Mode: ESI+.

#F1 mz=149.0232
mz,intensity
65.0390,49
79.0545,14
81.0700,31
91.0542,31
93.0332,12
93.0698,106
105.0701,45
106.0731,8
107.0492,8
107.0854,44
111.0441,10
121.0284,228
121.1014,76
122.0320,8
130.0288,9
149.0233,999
Ion formula C8H5O3+; adduct and structure open. Observed at 5.0 min.

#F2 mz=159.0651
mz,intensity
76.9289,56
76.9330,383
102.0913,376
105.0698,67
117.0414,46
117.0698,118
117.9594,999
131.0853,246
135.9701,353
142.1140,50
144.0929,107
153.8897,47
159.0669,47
Reads as inorganic or metal-containing ion. Observed at 5.0 min.

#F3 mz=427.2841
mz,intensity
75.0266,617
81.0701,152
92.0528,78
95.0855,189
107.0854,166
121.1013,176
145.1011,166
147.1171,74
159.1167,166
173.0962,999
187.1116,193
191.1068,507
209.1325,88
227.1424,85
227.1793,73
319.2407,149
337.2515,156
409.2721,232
Ion formula probably C27H39O4+. Observed at 5.1 min.
Peak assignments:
  409.2721 C27H37O3+
  337.2515 C24H33O+
  227.1793 C17H23+
  227.1424 C16H19O+
  209.1325 C16H17+
  191.1068 C12H15O2+
  187.1116 C13H15O+
  173.0962 C12H13O+
  159.1167 C12H15+
  147.1171 C11H15+
  145.1011 C11H13+
  121.1013 C9H13+
  107.0854 C8H11+
  95.0855 C7H11+
  81.0701 C6H9+

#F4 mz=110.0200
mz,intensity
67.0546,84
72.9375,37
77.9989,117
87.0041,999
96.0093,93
Likely magnesium adduct ion: MgC2H4N3O+. A better scan would help confirm this. Observed at 5.1 min.

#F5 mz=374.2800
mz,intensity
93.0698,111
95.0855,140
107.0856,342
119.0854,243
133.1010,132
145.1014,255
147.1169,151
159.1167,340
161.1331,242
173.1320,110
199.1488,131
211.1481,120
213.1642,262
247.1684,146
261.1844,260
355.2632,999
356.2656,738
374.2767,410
Fragments with one fitting formula: 173.1320 C13H17+, 161.1331 C12H17+, 159.1167 C12H15+, 147.1169 C11H15+, 145.1014 C11H13+, 133.1010 C10H13+, 119.0854 C9H11+, 107.0856 C8H11+, 95.0855 C7H11+, 93.0698 C7H9+. No confident formula. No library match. Observed at 4.9 min.

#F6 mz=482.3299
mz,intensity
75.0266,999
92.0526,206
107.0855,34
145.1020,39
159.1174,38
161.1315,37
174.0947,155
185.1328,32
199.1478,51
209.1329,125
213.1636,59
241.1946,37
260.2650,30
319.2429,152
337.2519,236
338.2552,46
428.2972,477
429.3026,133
[M+H]+ of C27H47NO4S; best candidate, uncertain: CSCCNC(=O)CCC(C)C1CCC2C3C(O)CC4CC(O)CCC4(C)C3CC(O)C12C. Class: Steroids and steroid derivatives. Observed at 5.1 min.
Ranked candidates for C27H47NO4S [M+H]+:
  52% CSCCNC(=O)CCC(C)C1CCC2C3C(O)CC4CC(O)CCC4(C)C3CC(O)C12C
  23% CSCCNC(=O)CCC(C)C1CCC2C3C(O)C(O)C4CC(O)CCC4(C)C3CCC12C
  25% not listed
Peak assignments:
  428.2972 C27H42NOS+
  337.2519 C24H33O+
  319.2429 C24H31+
  213.1636 C16H21+
  209.1329 C16H17+
  199.1478 C15H19+
  174.0947 C8H16NOS+
  92.0526 C3H10NS+
  75.0266 C3H7S+

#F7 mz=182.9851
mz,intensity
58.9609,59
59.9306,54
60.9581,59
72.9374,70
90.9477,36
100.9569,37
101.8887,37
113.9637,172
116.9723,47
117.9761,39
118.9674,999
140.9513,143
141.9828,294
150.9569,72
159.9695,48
Reads as inorganic or metal-containing ion. Observed at 4.8 min.

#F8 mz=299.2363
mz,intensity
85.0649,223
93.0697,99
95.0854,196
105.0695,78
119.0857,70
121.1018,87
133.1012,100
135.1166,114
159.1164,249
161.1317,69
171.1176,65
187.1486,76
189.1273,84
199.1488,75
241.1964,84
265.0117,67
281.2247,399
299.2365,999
Ion formula C21H31O+; adduct and structure open. Class: Steroids and steroid derivatives. Observed at 4.9 min.
Ranked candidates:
  46% 5beta-pregnan-3,20-dione, CC(=O)C1CCC2C3CCC4CC(=O)CCC4(C)C3CCC12C as [M+H-H2O]+
  11% CC(=O)C1CCC2C3C=CC4=CCCCC4(C)C3CCC12C as [M+H]+
  43% not listed
Peak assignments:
  299.2365 C21H31O+ precursor
  199.1488 C15H19+
  189.1273 C13H17O+
  187.1486 C14H19+
  171.1176 C13H15+
  161.1317 C12H17+
  159.1164 C12H15+
  135.1166 C10H15+
  133.1012 C10H13+
  121.1018 C9H13+
  119.0857 C9H11+
  105.0695 C8H9+
  95.0854 C7H11+
  93.0697 C7H9+
  85.0649 C5H9O+

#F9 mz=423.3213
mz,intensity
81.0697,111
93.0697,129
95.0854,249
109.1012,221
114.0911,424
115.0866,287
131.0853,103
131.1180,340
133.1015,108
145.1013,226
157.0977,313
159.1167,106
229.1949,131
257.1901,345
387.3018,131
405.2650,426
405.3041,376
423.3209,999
Ion formula probably C24H43N2O4+. A better scan would help confirm this. Observed at 4.8 min.
Peak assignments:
  423.3209 C24H43N2O4+ precursor
  387.3018 C24H39N2O2+
  229.1949 C17H25+
  159.1167 C12H15+
  157.0977 C7H13N2O2+
  145.1013 C11H13+
  133.1015 C10H13+
  131.1180 C6H15N2O+
  131.0853 C10H11+
  115.0866 C5H11N2O+
  114.0911 C6H12NO+
  109.1012 C8H13+
  95.0854 C7H11+
  93.0697 C7H9+
  81.0697 C6H9+

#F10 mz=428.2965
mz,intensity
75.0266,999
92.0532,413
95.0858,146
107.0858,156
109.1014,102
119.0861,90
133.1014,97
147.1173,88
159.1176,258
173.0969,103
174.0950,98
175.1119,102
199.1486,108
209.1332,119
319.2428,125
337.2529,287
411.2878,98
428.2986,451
Ion formula probably C27H42NOS+. Observed at 5.2 min.
Ranked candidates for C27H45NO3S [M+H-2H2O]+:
  19% CSCCNC(=O)CCC(C)C1CCC2C3C=CC4CC(O)CCC4(C)C3CC(O)C12C (in silico)
  81% not listed
Peak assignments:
  428.2986 C27H42NOS+ precursor
  337.2529 C24H33O+
  319.2428 C24H31+
  209.1332 C16H17+
  199.1486 C15H19+
  175.1119 C12H15O+
  174.0950 C8H16NOS+
  173.0969 C12H13O+
  159.1176 C12H15+
  147.1173 C11H15+
  133.1014 C10H13+
  119.0861 C9H11+
  109.1014 C8H13+
  107.0858 C8H11+
  95.0858 C7H11+
  92.0532 C3H10NS+
  75.0266 C3H7S+

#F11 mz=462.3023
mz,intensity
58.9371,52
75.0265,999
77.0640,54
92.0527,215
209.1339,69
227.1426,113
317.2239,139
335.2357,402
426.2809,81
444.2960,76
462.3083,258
[M+H-H2O]+ of C27H45NO4S; best candidate, uncertain: CSCCNC(=O)CCC(C)C1CCC2C3C(=O)CC4CC(O)CCC4(C)C3CC(O)C12C. Observed at 4.8 min.
Ranked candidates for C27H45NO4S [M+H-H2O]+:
  58% CSCCNC(=O)CCC(C)C1CCC2C3C(=O)CC4CC(O)CCC4(C)C3CC(O)C12C
  42% not listed
Peak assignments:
  462.3083 C27H44NO3S+ precursor
  426.2809 C27H40NOS+
  335.2357 C24H31O+
  227.1426 C16H19O+
  92.0527 C3H10NS+
  75.0265 C3H7S+

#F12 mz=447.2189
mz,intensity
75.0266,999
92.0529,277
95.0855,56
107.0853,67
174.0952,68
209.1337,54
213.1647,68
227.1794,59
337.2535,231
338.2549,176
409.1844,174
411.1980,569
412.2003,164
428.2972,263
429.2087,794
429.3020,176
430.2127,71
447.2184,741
Precursor loses H2O to 429.2087, 2 H2O to 411.1980. Fragments with one fitting formula: 107.0853 C8H11+, 95.0855 C7H11+. Candidate ion formulas, none certain: C25H35O5S+, score 0.18. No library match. Observed at 5.1 min.

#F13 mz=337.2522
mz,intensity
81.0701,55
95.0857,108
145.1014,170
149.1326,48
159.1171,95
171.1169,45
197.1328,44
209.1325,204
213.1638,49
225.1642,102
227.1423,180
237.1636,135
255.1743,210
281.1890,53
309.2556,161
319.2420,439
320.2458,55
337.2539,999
Ion formula probably C24H33O+. A better scan would help confirm this. Observed at 5.4 min.
Peak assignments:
  337.2539 C24H33O+ precursor
  319.2420 C24H31+
  281.1890 C20H25O+
  255.1743 C18H23O+
  237.1636 C18H21+
  227.1423 C16H19O+
  225.1642 C17H21+
  213.1638 C16H21+
  209.1325 C16H17+
  197.1328 C15H17+
  171.1169 C13H15+
  159.1171 C12H15+
  149.1326 C11H17+
  145.1014 C11H13+
  95.0857 C7H11+
  81.0701 C6H9+

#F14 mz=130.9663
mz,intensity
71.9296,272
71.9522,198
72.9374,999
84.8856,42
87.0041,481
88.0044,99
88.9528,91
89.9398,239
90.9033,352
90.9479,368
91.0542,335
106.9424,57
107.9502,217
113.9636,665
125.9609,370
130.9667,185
Reads as inorganic or metal-containing ion. Observed at 4.8 min.

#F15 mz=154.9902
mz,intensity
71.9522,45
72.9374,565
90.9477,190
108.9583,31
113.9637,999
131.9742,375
Reads as inorganic or metal-containing ion. Observed at 5.4 min.

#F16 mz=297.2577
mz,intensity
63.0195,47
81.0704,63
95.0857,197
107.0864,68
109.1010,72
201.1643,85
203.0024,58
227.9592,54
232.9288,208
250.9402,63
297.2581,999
Ion formula probably C22H33+. A better scan would help confirm this. Observed at 5.2 min.
Ranked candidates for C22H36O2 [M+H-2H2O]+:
  14% Ganaxolone, CC(=O)C1CCC2C3CCC4CC(C)(O)CCC4(C)C3CCC12C
  86% not listed
Peak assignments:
  297.2581 C22H33+ precursor
  201.1643 C15H21+
  109.1010 C8H13+
  107.0864 C8H11+
  95.0857 C7H11+
  81.0704 C6H9+

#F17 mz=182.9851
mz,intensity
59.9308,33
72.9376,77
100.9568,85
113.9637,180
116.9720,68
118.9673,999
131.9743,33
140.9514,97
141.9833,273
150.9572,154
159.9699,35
Reads as inorganic or metal-containing ion. Observed at 5.5 min.

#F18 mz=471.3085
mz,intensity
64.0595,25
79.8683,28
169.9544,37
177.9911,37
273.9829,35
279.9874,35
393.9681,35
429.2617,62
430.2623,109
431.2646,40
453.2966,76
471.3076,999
Ion formula probably C27H44NaO5+. A better scan would help confirm this. Observed at 4.9 min.

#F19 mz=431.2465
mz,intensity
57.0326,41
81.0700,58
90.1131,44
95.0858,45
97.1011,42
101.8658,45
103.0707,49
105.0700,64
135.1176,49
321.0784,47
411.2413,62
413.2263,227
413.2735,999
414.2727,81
Fragments with one fitting formula: 105.0700 C8H9+, 81.0700 C6H9+. No confident formula. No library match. Observed at 5.1 min.

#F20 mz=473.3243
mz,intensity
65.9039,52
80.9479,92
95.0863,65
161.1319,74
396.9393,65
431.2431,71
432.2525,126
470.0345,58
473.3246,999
Ion formula probably C29H45O5+. A better scan would help confirm this. Observed at 5.2 min.

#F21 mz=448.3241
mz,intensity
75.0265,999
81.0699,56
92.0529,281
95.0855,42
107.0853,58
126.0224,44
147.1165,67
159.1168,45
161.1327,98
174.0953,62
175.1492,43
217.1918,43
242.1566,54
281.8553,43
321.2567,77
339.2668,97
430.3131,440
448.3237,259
Ion formula probably C27H46NO2S+. Observed at 5.3 min.
Peak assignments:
  448.3237 C27H46NO2S+ precursor
  430.3131 C27H44NOS+
  321.2567 C24H33+
  242.1566 C13H24NOS+
  174.0953 C8H16NOS+
  161.1327 C12H17+
  159.1168 C12H15+
  147.1165 C11H15+
  107.0853 C8H11+
  95.0855 C7H11+
  92.0529 C3H10NS+
  81.0699 C6H9+
  75.0265 C3H7S+

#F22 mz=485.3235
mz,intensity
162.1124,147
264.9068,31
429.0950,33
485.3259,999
Ion formula probably C28H46NaO5+. Another ion of the same compound would help confirm this. Observed at 5.2 min.

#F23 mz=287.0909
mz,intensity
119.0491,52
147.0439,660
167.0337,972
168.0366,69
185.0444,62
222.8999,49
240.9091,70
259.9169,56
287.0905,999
[M+H]+ of C16H14O5, probably Sakuranetin, COc1cc(O)c2c(c1)OC(c1ccc(O)cc1)CC2=O. Observed at 5.0 min.
Ranked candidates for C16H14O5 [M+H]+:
  74% Sakuranetin, COc1cc(O)c2c(c1)OC(c1ccc(O)cc1)CC2=O
  26% not listed
Peak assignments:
  287.0905 C16H15O5+ precursor
  185.0444 C8H9O5+
  167.0337 C8H7O4+
  147.0439 C9H7O2+
  119.0491 C8H7O+

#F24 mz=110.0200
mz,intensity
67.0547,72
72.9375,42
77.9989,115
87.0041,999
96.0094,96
Likely magnesium adduct ion: MgC2H4N3O+. A better scan would help confirm this. Observed at 5.4 min.

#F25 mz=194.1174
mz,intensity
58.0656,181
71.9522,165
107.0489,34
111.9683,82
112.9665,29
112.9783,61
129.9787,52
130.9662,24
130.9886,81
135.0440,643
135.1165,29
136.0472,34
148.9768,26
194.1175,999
Ion C11H16NO2+, likely [M]+ of C11H16NO2; structure open. Observed at 5.2 min.
Ranked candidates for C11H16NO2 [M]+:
  48% (4-carboxyphenyl)methyl-trimethylazanium, C[N+](C)(C)Cc1ccc(C(=O)O)cc1
  3% (3-carboxyphenyl)methyl-trimethylazanium, C[N+](C)(C)Cc1cccc(C(=O)O)c1
  49% not listed
Peak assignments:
  194.1175 C11H16NO2+ precursor
  135.1165 C10H15+
  135.0440 C8H7O2+
  107.0489 C7H7O+
  58.0656 C3H8N+

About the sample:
Source: Rattus
Instrument: Q Exactive
Preparation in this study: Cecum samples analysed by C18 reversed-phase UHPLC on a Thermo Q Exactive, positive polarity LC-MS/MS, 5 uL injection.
Material: cecum
Method: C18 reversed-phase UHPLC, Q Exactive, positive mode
Title: SEED - Rat Cecum
